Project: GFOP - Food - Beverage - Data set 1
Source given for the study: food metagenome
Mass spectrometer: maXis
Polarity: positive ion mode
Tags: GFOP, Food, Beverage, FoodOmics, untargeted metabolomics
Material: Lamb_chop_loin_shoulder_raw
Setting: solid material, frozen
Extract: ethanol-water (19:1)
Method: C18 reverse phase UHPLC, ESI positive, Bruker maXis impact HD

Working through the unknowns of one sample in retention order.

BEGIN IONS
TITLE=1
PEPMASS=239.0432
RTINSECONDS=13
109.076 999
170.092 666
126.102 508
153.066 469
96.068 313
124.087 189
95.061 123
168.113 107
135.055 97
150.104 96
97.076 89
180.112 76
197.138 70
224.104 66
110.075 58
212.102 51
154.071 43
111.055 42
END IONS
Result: Low-mass fragments fit 97.076 C5H9N2+.

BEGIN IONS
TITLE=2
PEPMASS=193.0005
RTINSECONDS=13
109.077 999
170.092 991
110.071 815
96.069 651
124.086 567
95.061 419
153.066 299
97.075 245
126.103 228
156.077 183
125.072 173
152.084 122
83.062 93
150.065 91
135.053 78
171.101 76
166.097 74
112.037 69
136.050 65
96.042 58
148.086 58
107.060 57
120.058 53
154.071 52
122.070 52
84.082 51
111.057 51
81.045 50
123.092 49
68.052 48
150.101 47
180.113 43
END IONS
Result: Low-mass fragments fit 81.045 C4H5N2+.

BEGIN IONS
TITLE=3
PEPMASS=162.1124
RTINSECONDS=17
162.113 999 precursor
102.092 736 C5H12NO+ loss of C2H4O2
103.039 660 C4H7O3+ loss of C3H9N
85.029 368
60.084 86
160.134 86
101.061 50
58.069 43
103.094 41
END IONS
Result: Ion formula C7H16NO3+; adduct and structure open. Likely class: Organonitrogen compounds. This scan alone may not settle the call.

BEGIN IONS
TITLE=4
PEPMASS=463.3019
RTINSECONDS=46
232.154 999 C11H22NO4+
173.079 249
233.158 102
85.029 76 C4H5O2+
144.099 45
END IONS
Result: Likely formula C11H21NO4 ([2M+H]+, ion C22H43N2O8+). This ion alone may not settle the call.

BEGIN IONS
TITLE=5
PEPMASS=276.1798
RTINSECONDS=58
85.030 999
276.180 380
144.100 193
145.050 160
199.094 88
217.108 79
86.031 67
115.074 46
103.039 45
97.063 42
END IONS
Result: Tentative composition C13H26NO5+. This spectrum alone may not be enough to confirm it.

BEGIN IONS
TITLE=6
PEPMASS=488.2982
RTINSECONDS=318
488.298 999 precursor
413.267 86
470.288 73 C26H41NNaO5+ loss of H2O
486.254 36
414.279 34
337.248 33 C22H34NaO+
412.285 33 C26H38NO3+ loss of H5NaO3
471.287 15
431.300 13 C24H42NNaO4+•
227.145 12
END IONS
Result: Likely formula C26H43NO6 ([M+Na]+, ion C26H43NNaO6+). Likely class: Steroids and steroid derivatives.
Candidates for C26H43NO6 [M+Na]+, with the chance of each: CC(CCC(=O)NCC(=O)O)C1CCC2C3CC(O)C4CC(O)CCC4(C)C3CC(O)C12C: 0.14; glycohyocholic acid, CC(CCC(=O)NCC(=O)O)C1CCC2C3C(O)C(O)C4CC(O)CCC4(C)C3CCC12C: 0.09; CC(CCC(=O)NCC(=O)O)C1CCC2C3(O)CCC4CC(O)CCC4(C)C3CC(O)C12C: 0.05; CC(CCC(=O)NCC(=O)O)C1CCC2C3CC(O)C4(O)CC(O)CCC4(C)C3CCC12C: 0.04; other: 0.68

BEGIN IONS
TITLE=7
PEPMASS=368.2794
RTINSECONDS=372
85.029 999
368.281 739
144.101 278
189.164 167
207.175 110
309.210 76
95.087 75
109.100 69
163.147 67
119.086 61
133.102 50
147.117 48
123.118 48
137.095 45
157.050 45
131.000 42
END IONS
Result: Ion formula C21H38NO4+; adduct and structure open. This scan alone may not settle the call.

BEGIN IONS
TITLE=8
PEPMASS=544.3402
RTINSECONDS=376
184.073 999
146.982 334
483.251 247
337.272 210 C21H37O3+
542.325 129
338.283 91 C17H41NO3P+
484.252 72
185.076 69
END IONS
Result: Likely the lipid LPC 20:4 (C28H50NO7P, [M+H]+).
